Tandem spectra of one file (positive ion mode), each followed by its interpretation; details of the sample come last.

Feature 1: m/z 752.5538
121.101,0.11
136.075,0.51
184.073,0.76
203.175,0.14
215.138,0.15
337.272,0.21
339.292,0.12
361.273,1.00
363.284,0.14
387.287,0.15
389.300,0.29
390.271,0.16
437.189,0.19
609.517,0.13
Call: Tentative composition C41H80NNaO7P+. Estimated probability 0.58. Retention 6.5 min.
Assigned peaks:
- 389.300: C23H42NaO3+
- 387.287: C25H39O3+
- 361.273: C23H37O3+
- 339.292: C24H37N+•
- 337.272: C21H37O3+
- 136.075: C8H10NO+
- 121.101: C9H13+

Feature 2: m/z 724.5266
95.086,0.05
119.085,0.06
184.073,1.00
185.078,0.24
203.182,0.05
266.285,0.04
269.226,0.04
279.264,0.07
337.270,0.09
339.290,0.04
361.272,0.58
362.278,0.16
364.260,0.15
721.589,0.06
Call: Ion formula C41H75NO7P+; adduct and structure open. Likely class: Glycerophospholipids. A better scan would help confirm this. Estimated probability 0.97. Retention 6.5 min.
Assigned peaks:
- 364.260: C18H39NO4P+
- 361.272: C23H37O3+
- 269.226: C20H29+
- 119.085: C9H11+
- 95.086: C7H11+

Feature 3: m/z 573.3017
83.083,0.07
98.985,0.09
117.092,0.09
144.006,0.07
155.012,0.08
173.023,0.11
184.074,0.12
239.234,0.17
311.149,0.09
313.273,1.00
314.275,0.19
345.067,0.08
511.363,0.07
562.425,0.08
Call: Tentatively the lipid LPI 16:0 (C25H49O12P, [M+H]+). This spectrum alone may not be enough to confirm it. Estimated probability 0.54. Retention 6.5 min.
Assigned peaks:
- 313.273: C19H37O3+

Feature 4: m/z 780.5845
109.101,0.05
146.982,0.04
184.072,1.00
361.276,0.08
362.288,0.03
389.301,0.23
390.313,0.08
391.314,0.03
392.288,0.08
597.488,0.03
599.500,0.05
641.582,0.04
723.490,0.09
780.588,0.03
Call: Tentative composition C45H83NO7P+. A better scan would help confirm this. Estimated probability 0.84. Retention 6.6 min.
Assigned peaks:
- 780.588: C45H83NO7P+ precursor
- 599.500: C39H67O4+
- 109.101: C8H13+

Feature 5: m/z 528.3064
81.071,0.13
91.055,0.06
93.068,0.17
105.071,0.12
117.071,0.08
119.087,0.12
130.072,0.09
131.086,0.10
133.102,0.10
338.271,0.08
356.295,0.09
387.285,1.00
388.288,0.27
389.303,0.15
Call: Ion formula C27H47NO7P+; adduct and structure open. Retention 6.6 min.

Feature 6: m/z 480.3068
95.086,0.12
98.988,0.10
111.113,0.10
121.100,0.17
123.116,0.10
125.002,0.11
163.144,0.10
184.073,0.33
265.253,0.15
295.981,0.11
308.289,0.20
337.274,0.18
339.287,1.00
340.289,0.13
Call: Ion formula C23H47NO7P+; adduct and structure open. Retention 6.6 min.

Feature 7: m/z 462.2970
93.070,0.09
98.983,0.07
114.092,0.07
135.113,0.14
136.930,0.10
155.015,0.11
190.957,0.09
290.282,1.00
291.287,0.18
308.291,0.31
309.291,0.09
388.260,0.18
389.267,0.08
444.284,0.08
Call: Tentative composition C23H45NO6P+. Retention 6.7 min.

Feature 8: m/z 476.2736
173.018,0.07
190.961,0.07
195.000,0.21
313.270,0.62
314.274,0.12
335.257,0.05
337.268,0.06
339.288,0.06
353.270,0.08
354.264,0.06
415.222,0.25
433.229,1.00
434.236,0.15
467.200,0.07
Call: Ion formula C21H44NNaO7P+; adduct and structure open. A better scan would help confirm this. Retention 6.7 min.

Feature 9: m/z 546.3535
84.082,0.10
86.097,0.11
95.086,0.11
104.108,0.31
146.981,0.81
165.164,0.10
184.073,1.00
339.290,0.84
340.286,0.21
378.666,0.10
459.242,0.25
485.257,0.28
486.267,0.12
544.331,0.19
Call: Likely formula C28H52NO7P ([M+H]+, ion C28H53NO7P+). Retention 6.8 min.

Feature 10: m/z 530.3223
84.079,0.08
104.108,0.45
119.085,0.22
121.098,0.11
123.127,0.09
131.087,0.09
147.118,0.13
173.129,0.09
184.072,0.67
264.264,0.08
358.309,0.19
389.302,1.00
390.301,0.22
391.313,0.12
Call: Ion formula C27H49NO7P+; adduct and structure open. Retention 6.9 min.

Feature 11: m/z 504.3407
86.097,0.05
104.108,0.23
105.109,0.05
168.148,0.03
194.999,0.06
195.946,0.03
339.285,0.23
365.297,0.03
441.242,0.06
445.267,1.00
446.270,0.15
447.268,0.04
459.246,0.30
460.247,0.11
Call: Tentatively the lipid LPC O-16:0 (C24H52NO6P, [M+Na]+). Retention 6.9 min.

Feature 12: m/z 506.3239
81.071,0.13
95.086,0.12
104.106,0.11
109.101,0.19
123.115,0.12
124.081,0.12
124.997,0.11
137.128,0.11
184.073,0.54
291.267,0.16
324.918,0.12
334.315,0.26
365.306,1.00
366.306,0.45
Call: Ion formula C25H49NO7P+; adduct and structure open. A better scan would help confirm this. Retention 7.0 min.

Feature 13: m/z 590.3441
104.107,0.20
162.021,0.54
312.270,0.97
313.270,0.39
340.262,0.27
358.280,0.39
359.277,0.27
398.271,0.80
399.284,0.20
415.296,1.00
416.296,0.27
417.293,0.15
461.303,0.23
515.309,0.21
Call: Likely formula C28H51N3O8S ([M+H]+, ion C28H52N3O8S+). Estimated probability 0.88. Retention 7.1 min.
Assigned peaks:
- 461.303: C23H45N2O5S+
- 417.293: C25H41N2OS+
- 416.296: C26H42NOS+
- 415.296: C25H39N2O3+
- 399.284: C21H39N2O5+
- 398.271: C22H40NO3S+
- 359.277: C20H39O5+
- 312.270: C19H38NS+
- 162.021: C5H8NO3S+
- 104.107: C5H14NO+

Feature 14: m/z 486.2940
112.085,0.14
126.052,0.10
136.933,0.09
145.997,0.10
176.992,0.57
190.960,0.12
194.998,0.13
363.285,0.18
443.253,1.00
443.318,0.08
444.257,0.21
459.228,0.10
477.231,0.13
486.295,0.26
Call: Tentatively the lipid LPE O-18:2 (C23H46NO6P, [M+Na]+). Estimated probability 0.58. Retention 7.1 min.
Assigned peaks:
- 486.295: C23H46NNaO6P+ precursor
- 443.253: C21H41NaO6P+
- 363.285: C21H40NaO3+
- 176.992: C3H7NaO5P+
- 145.997: C2H6NNaO3P+
- 126.052: C4H9NNaO2+

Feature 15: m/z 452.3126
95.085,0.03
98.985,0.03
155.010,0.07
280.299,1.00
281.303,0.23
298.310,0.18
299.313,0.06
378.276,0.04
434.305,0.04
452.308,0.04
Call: Tentatively the lipid LPE O-17:1 (C22H46NO6P, [M+H]+). Estimated probability 0.63. Retention 7.2 min.
Assigned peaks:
- 452.308: C22H47NO6P+ precursor
- 378.276: C19H41NO4P+
- 298.310: C19H40NO+
- 280.299: C19H38N+
- 155.010: C3H8O5P+

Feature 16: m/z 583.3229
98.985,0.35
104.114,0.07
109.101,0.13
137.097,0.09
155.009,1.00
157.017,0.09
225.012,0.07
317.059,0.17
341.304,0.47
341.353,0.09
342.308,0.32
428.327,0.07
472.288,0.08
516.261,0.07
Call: Tentative composition C27H52O11P+. A better scan would help confirm this. Estimated probability 0.84. Retention 7.2 min.
Assigned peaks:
- 341.304: C21H41O3+
- 155.009: C3H8O5P+
- 109.101: C8H13+
- 98.985: H4O4P+

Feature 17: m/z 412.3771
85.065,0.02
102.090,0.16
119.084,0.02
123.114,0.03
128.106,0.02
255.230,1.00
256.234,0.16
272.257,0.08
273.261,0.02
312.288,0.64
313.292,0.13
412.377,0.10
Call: Likely formula C25H49NO3 ([M+H]+, ion C25H50NO3+). Likely class: Fatty Acyls. Estimated probability 0.88. Retention 7.2 min.
Structure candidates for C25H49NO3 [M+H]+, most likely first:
- CCCCCCCCCCCCCC(=O)OCCN1C(C)(C)CC(O)CC1(C)C (in silico) 0.18
- not listed 0.82
Assigned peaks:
- 412.377: C25H50NO3+ precursor
- 312.288: C19H38NO2+
- 272.257: C16H34NO2+
- 255.230: C16H31O2+
- 102.090: C5H12NO+

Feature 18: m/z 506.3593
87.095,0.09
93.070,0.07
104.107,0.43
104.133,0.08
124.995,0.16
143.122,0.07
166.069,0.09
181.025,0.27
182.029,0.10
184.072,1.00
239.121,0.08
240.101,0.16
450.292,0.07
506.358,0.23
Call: Ion formula C26H53NO6P+; adduct and structure open. Retention 7.2 min.

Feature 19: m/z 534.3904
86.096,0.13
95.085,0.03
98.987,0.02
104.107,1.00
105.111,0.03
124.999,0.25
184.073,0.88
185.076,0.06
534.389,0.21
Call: Likely formula C28H56NO6P ([M+H]+, ion C28H57NO6P+). Likely class: Glycerophospholipids. Estimated probability 0.96. Retention 7.3 min.
Assigned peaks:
- 534.389: C28H57NO6P+ precursor
- 124.999: C2H6O4P+
- 104.107: C5H14NO+
- 86.096: C5H12N+

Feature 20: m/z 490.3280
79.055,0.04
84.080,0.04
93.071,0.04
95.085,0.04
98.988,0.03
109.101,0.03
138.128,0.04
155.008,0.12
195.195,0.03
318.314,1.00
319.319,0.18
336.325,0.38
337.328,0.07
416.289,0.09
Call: Likely formula C25H48NO6P ([M+H]+, ion C25H49NO6P+). Likely class: Glycerophospholipids. Estimated probability 0.83. Retention 7.3 min.
Structure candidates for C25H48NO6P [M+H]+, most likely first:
- CCC=CCC=CCC=CCCCCCCCCCCNCCOP(=O)(O)OCC(O)CO (in silico) 0.06
- CCCCCCCCC=CCCCCCCCCC#COCC(O)COP(=O)(O)OCCN 0.04
- not listed 0.90
Assigned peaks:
- 336.325: C22H42NO+
- 318.314: C22H40N+
- 95.085: C7H11+

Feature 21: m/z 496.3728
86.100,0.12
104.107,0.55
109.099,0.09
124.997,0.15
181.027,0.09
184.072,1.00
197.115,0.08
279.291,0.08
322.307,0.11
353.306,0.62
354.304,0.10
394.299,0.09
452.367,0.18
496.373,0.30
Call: Tentatively the lipid LPC O-17:0 (C25H54NO6P, [M+H]+). A better scan would help confirm this. Estimated probability 0.55. Retention 7.3 min.
Assigned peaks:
- 496.373: C25H55NO6P+ precursor
- 104.107: C5H14NO+

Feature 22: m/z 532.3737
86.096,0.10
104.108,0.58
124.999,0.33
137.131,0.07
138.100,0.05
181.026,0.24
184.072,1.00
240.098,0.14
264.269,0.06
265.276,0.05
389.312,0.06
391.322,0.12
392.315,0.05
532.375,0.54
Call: Tentatively the lipid LPC O-20:3 (C28H54NO6P, [M+H]+). Estimated probability 0.65. Retention 7.3 min.
Assigned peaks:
- 532.375: C28H55NO6P+ precursor
- 392.315: C24H42NO3+
- 240.098: C8H19NO5P+
- 181.026: C5H10O5P+
- 124.999: C2H6O4P+
- 104.108: C5H14NO+
- 86.096: C5H12N+

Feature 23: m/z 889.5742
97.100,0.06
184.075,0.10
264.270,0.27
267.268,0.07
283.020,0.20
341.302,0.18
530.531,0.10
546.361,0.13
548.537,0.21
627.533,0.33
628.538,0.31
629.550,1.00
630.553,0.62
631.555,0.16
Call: Tentative composition C47H86O13P+. A better scan would help confirm this. Retention 7.3 min.

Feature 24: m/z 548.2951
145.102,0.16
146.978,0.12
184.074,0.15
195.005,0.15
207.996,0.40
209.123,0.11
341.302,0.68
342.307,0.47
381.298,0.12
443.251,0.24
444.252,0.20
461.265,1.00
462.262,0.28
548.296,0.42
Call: Tentatively the lipid LPS 18:0 (C24H48NO9P, [M+Na]+). Estimated probability 0.55. Retention 7.3 min.
Assigned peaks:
- 548.296: C24H48NNaO9P+ precursor
- 461.265: C23H42O7P+
- 443.251: C21H41NaO6P+
- 381.298: C23H41O4+

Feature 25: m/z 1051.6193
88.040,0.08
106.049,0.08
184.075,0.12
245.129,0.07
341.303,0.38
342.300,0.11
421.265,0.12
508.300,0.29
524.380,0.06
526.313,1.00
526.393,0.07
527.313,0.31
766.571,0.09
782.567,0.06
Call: Ion formula C48H97N2O18P2+; adduct and structure open. Much of the strong signal is not assigned to this ion. Retention 7.4 min.

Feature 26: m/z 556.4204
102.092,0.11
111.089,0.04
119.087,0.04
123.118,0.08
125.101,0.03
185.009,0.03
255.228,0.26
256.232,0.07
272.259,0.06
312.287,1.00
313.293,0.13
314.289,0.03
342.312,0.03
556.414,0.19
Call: Tentative composition C31H58NO7+. A better scan would help confirm this. Retention 7.4 min.

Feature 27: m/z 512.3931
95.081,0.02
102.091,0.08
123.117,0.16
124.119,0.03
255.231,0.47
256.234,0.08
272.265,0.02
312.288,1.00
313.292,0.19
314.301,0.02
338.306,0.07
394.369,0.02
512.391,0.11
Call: Tentative composition C29H54NO6+. A better scan would help confirm this. Estimated probability 0.81. Retention 7.4 min.
Assigned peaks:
- 512.391: C29H54NO6+ precursor
- 312.288: C19H38NO2+
- 255.231: C16H31O2+
- 123.117: C9H15+
- 102.091: C5H12NO+

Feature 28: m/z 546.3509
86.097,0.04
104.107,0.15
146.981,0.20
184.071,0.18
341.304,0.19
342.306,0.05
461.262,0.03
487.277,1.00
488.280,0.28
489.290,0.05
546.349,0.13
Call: Tentatively the lipid LPC 18:0 (C26H54NO7P, [M+Na]+). Estimated probability 0.54. Retention 7.5 min.
Assigned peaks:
- 546.349: C26H54NNaO7P+ precursor
- 487.277: C23H45NaO7P+
- 341.304: C21H41O3+
- 146.981: C2H5NaO4P+
- 104.107: C5H14NO+

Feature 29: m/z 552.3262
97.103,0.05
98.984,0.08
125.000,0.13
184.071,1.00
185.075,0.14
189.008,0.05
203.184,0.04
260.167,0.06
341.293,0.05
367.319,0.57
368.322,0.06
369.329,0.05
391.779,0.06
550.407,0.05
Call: Tentative composition C26H51NO9P+. A better scan would help confirm this. Retention 7.5 min.

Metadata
Organism: Homo sapiens
Instrument: maXis
Extract: ethyl acetate and methanol
Clinical group: cystic fibrosis
Method: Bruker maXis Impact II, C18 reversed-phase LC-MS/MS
Material: sputum
Project: Longitudinal CF Sputum Samples
Keywords: Cystic Fibrosis
MassIVE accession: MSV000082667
